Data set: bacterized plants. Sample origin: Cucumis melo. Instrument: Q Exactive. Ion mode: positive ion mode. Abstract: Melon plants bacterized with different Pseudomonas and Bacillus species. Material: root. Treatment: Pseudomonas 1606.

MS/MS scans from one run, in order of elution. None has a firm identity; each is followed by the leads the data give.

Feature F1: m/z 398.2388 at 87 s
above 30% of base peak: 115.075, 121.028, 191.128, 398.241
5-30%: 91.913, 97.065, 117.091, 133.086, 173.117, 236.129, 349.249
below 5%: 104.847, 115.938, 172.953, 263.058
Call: Fragments with one fitting formula: 133.086 C6H13O3+, 117.091 C6H13O2+, 115.075 C6H11O2+, 97.065 C6H9O+.

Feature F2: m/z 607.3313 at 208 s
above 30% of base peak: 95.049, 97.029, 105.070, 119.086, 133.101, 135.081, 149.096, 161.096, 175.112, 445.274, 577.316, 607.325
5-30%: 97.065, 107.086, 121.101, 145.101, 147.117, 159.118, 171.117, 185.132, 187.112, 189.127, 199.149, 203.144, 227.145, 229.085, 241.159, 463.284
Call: Fragments with one fitting formula: 171.117 C13H15+, 159.118 C12H15+, 149.096 C10H13O+, 147.117 C11H15+, 145.101 C11H13+, 135.081 C9H11O+, 133.101 C10H13+, 121.101 C9H13+, 119.086 C9H11+, 107.086 C8H11+, 105.070 C8H9+, 97.065 C6H9O+, 97.029 C5H5O2+, 95.049 C6H7O+.

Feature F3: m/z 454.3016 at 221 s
above 30% of base peak: 131.070 [C6H11O3+]
5-30%: 103.076 [C5H11O2+], 115.075 [C6H11O2+]
below 5%: 189.113
Call: Ion formula probably C21H44NO9+.

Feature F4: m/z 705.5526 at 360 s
above 30% of base peak: 86.097 [C5H12N+], 231.171 [C11H23N2O3+]
5-30%: 185.165 [C10H21N2O+], 213.160 [C11H21N2O2+], 447.394 [C28H51N2O2+], 475.389 [C29H51N2O3+], 576.510 [C35H66N3O3+]
Call: Ion formula probably C40H73N4O6+. This ion alone may not settle the call.

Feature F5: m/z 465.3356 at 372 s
above 30% of base peak: 465.336 [precursor]
5-30%: 81.070 [C6H9+], 163.112 [C11H15O+], 423.288 [C28H39O3+ loss of C3H6]
below 5%: 95.085 [C7H11+], 105.035, 121.101 [C9H13+], 253.160 [C18H21O+], 299.163 [C19H23O3+], 299.199
Call: Ion formula probably C31H45O3+. A better scan would help confirm this.

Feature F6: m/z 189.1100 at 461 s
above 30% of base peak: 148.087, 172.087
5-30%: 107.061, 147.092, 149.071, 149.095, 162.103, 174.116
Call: Fragments with one fitting formula: 107.061 C6H7N2+.

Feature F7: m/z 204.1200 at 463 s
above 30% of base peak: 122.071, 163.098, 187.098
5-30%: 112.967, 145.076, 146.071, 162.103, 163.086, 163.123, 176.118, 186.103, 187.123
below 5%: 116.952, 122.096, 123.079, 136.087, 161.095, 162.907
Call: No annotation.

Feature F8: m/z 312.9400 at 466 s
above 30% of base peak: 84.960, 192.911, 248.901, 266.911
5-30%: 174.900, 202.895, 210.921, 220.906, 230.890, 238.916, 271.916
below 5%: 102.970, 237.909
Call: Reads as inorganic or metal-containing ion.
